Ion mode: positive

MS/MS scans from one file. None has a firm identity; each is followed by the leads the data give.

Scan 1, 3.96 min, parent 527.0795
strong (>30%): 527.0813 [precursor] 309.0370 [C15H10NaO6+]
medium (5-30%): 241.0330 [C8H10NaO7+] 96.8603
weak (<5%): 504.8299 354.3195 309.0055
Which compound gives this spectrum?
Tentative composition C23H20NaO13+.
Possible structures for C23H20O13 [M+Na]+ (probability): 10% CC(=O)OC1C(Oc2cc(-c3cc(=O)c4c(O)cc(O)cc4o3)ccc2O)OC(C(=O)O)C(O)C1O; 4% CC(=O)C1(O)C(C(=O)O)OC(Oc2cc(-c3cc(=O)c4c(O)cc(O)cc4o3)ccc2O)C(O)C1O; 86% something else

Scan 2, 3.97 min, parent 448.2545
strong (>30%): 181.1231 [C11H17O2+] 135.1174 [C10H15+] 107.0864 [C8H11+]
medium (5-30%): 325.1674 307.1553 289.1465 233.1548 [C15H21O2+] 163.1127 [C11H15O+] 153.1279 [C10H17O+] 121.1024 [C9H13+] 96.8611 93.0711 [C7H9+] 85.0296 [C4H5O2+] 69.0710 [C5H9+]
weak (<5%): 394.8032 323.9005 251.1669 245.2509 163.0632 145.1015 [C11H13+] 95.0864 [C7H11+] 75.0455
Which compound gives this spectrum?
Ion C21H38NO9+, likely [M+NH4]+ of C21H34O9; structure open.

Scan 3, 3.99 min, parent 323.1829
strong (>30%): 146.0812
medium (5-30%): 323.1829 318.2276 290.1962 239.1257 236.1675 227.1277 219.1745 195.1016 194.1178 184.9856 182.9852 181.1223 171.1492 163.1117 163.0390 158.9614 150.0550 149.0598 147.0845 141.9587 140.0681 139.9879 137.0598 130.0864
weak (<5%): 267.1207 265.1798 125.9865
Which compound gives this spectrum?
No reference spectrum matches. Formula: undetermined. Small ions: 146.0812 C6H12NO3+.

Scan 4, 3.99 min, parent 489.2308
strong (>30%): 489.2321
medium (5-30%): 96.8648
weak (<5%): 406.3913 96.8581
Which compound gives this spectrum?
Composition C21H38NaO11+; not identified further. This ion alone may not settle the call.

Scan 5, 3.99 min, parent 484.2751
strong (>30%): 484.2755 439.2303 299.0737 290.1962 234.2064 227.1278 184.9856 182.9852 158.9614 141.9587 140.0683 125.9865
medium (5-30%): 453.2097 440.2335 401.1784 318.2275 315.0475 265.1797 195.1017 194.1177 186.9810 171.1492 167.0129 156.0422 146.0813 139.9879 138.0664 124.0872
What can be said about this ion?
Composition C21H42NO11+; not identified further. This scan alone may not settle the call. Some main peaks are unassigned, so the spectrum may be mixed.

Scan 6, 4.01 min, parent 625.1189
strong (>30%): 287.0556 [C15H11O6+] 163.0394 [C9H7O3+]
medium (5-30%): 463.0883 [C21H19O12+] 339.0719 [C15H15O9+] 246.0528 [C13H10O5+•] 145.0288 [C9H5O2+] 135.0444 [C8H7O2+]
weak (<5%): 321.0595 285.0401 [C15H9O6+] 257.0446 175.0392 117.0339 96.8616 85.0293 [C4H5O2+]
Best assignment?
Ion C30H25O15+, likely [M+H]+ of C30H24O15; structure open.

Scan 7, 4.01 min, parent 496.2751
strong (>30%): 145.0501 [C6H9O4+] 85.0293 [C4H5O2+] 81.0709 [C6H9+]
medium (5-30%): 325.1157 [C12H21O10+] 163.0615 [C6H11O5+] 137.1329 [C10H17+] 127.0396 [C6H7O3+] 97.0291 [C5H5O2+] 96.8643 95.0864 [C7H11+] 79.0554 [C6H7+]
weak (<5%): 109.0295 [C6H5O2+] 96.8574 69.0348
What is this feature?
[M+NH4]+ of C22H38O11; a weak lead is Jasminoside N, CC(C)=CCCC(C)=CCOC1OC(COC2OC(CO)C(O)C(O)C2O)C(O)C(O)C1O or something close to it.
Possible structures for C22H38O11 [M+NH4]+ (probability): 12% Jasminoside N, CC(C)=CCCC(C)=CCOC1OC(COC2OC(CO)C(O)C(O)C2O)C(O)C(O)C1O; 9% C=CC(C)(CCC=C(C)C)OC1OC(CO)C(OC2OC(CO)C(O)C(O)C2O)C(O)C1O; 6% CC(C)=CCCC(C)=CCOC1OC(CO)C(OC2OC(CO)C(O)C(O)C2O)C(O)C1O; 3% C=CC(C)(CCC=C(C)C)OC1OC(COC2OC(CO)C(O)C(O)C2O)C(O)C(O)C1O (in silico); 70% something else

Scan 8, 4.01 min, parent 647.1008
strong (>30%): 647.1071 [precursor] 361.0540 [C15H14NaO9+] 309.0379 [C15H10NaO6+]
medium (5-30%): 637.2284 376.1528 328.7999 163.0394 [C9H7O3+] 96.8627
Annotation?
Ion C30H24NaO15+, likely [M+Na]+ of C30H24O15; structure open. Class: Flavonoids. This ion alone may not settle the call.

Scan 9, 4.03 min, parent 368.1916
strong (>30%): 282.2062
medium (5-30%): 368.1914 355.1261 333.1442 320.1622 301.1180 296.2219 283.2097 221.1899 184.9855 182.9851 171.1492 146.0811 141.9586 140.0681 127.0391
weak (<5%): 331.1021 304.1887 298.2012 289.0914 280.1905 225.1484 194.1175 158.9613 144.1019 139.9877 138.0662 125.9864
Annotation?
Composition C15H30NO9+; not identified further. This scan alone may not settle the call.

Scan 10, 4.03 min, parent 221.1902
strong (>30%): 221.1902 [precursor] 203.1797 [C15H23+ (H2O lost)]
weak (<5%): 204.1831
Annotation?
Tentative composition C15H25O+.

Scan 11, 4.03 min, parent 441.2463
strong (>30%): 441.2463 [precursor]
medium (5-30%): 419.2643 401.2538 239.2007 [C15H27O2+] 203.1797 [C15H23+]
weak (<5%): 420.2679 402.2573 240.2042 204.1831
Annotation?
Ion C21H38NaO8+, likely [M+Na]+ of C21H38O8; structure open. This scan alone may not settle the call.

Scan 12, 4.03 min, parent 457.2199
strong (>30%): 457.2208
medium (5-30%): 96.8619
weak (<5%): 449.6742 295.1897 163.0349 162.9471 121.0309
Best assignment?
Tentative composition C21H38KO8+. This ion alone may not settle the call.

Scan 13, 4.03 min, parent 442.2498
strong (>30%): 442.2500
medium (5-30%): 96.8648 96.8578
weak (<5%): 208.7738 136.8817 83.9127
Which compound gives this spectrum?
Composition C21H38NaO8+; not identified further. What was isolated is the M+1 isotope of that ion.

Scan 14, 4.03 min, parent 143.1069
strong (>30%): 125.0970 [C8H13O+ (H2O lost)] 107.0864 [C8H11+ (2 H2O lost)] 85.0658 [C5H9O+ (C3H6O lost)] 71.0503 [C4H7O+ (C4H8O lost)]
medium (5-30%): 143.1074 [precursor] 97.1021 [C7H13+ (CH2O2 lost)] 96.8618 83.0866 [C6H11+ (C2H4O2 lost)] 83.0502 [C5H7O+ (C3H8O lost)] 81.0712 [C6H9+ (C2H6O2 lost)] 73.0660 [C4H9O+ (C4H6O lost)] 69.0346 [C4H5O+ (C4H10O lost)] 57.0711 [C4H9+ (C4H6O2 lost)] 55.0555 [C4H7+ (C4H8O2 lost)]
weak (<5%): 67.0555
What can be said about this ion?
Tentative composition C8H15O2+. The call may need more than this one scan.

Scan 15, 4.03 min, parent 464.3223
strong (>30%): 464.3223 [precursor] 221.1902 [C15H25O+]
medium (5-30%): 222.1935
Annotation?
Ion C23H46NO8+, likely [M+NH4]+ of C23H42O8; structure open. This scan alone may not settle the call.

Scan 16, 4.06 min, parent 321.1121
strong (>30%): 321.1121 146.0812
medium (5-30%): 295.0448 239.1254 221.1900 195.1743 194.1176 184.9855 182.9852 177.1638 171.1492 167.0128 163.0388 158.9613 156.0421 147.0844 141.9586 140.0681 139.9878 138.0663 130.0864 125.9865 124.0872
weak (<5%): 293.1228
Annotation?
Tentative composition C20H17O4+. This scan alone may not settle the call. Some main peaks are unassigned, so the spectrum may be mixed.

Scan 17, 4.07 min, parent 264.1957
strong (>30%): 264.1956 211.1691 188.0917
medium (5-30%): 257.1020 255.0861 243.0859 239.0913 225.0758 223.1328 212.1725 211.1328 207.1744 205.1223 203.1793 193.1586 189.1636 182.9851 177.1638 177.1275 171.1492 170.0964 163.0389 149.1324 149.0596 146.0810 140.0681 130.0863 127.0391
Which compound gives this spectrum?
Tentative composition C16H26NO2+.

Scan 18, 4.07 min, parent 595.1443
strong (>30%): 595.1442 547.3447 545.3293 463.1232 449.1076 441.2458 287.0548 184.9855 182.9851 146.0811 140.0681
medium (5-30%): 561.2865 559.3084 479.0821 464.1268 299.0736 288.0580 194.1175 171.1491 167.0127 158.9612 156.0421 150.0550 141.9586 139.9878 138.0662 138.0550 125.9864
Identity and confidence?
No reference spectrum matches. Formula: undetermined. Small ions: 146.0811 C6H12NO3+, 138.0662 C6H8N3O+.

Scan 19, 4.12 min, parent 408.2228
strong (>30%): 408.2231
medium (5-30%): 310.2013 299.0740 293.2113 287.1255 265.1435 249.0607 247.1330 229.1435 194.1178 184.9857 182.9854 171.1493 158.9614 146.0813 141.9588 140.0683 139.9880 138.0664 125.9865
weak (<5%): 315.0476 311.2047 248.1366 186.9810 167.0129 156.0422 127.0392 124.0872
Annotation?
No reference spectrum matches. Formula: undetermined. Small ions: 146.0813 C6H12NO3+, 138.0664 C6H8N3O+, 124.0872 C6H10N3+.
